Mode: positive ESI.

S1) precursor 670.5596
m (5–25 %): 57.070 [C4H9+],59.061,71.085 [C5H11+],97.101 [C7H13+]. s (> 25 %): 67.054 [C5H7+],69.070 [C5H9+],81.070 [C6H9+],83.085 [C6H11+],95.085 [C7H11+],109.101 [C8H13+],119.085 [C9H11+],337.273 [C21H37O3+],355.283 [C21H39O4+],617.512 [C39H69O5+ (2 H2O + NH3 lost)].
Identity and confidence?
C39H76NO7+; most likely C39H72O7 as [M+NH4]+. No structure assigned. Estimated probability 0.99. Observed at 587 s.

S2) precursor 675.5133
w (≤ 5 %): 67.054 [C5H7+],69.070 [C5H9+],81.070 [C6H9+],83.085 [C6H11+],93.070 [C7H9+],95.085 [C7H11+],109.101 [C8H13+],337.272,340.252,634.442. m (5–25 %): 74.096,339.250 [C18H36NaO4+],395.275 [C21H40NaO5+]. s (> 25 %): 675.514 [C39H72NaO7+ precursor].
What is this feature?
Best ion formula, uncertain: C39H72NaO7+. Observed at 587 s.

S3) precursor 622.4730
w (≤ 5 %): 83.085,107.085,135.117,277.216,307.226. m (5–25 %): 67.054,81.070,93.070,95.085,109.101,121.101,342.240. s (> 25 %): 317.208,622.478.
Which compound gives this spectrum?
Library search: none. Formula: undetermined. Small ions: 135.117 C10H15+, 109.101 C8H13+, 107.085 C8H11+, 95.085 C7H11+, 93.070 C7H9+, 83.085 C6H11+, 81.070 C6H9+, 67.054 C5H7+. Observed at 588 s.

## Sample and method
Organism: Alternaria
MS platform: Q Exactive
Study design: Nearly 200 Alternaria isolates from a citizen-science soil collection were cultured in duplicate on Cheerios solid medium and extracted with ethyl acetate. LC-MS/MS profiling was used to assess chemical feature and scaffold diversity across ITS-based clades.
Extract: ethyl acetate
Material: fungal culture extract
Time: 3 weeks
Method: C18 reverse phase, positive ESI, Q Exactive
Dataset: Chemical and Genetic Fungal Diversity
